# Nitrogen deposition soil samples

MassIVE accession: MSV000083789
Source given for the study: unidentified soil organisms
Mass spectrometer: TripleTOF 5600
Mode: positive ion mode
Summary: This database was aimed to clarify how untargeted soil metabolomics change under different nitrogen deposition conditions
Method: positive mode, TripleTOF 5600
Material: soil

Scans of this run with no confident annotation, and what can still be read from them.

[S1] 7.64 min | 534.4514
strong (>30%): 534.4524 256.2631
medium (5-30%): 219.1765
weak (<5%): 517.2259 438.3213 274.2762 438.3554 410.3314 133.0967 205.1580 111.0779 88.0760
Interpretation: Tentative composition C33H60NO4+. Confidence 0.57.
Peaks:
- 534.4524 = C33H60NO4+ (precursor)
- 438.3554 = C26H48NO4+ (C7H12 lost)
- 410.3314 = C24H44NO4+
- 274.2762 = C16H36NO2+
- 256.2631 = C16H34NO+
- 219.1765 = C15H23O+
- 205.1580 = C14H21O+

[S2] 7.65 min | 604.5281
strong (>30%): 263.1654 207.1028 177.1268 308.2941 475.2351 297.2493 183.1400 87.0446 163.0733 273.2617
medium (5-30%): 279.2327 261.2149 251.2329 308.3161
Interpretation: Tentative composition C38H70NO4+. Confidence 0.58.
Peaks:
- 308.2941 = C20H38NO+
- 279.2327 = C18H31O2+
- 263.1654 = C16H23O3+
- 207.1028 = C12H15O3+
- 183.1400 = C11H19O2+
- 177.1268 = C12H17O+
- 87.0446 = C4H7O2+

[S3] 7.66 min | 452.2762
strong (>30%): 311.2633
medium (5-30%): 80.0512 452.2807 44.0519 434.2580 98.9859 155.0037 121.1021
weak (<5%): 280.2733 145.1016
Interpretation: Ion formula C21H43NO7P+; adduct and structure open. A better scan would help confirm this. Some main peaks are unassigned, so the spectrum may be mixed.
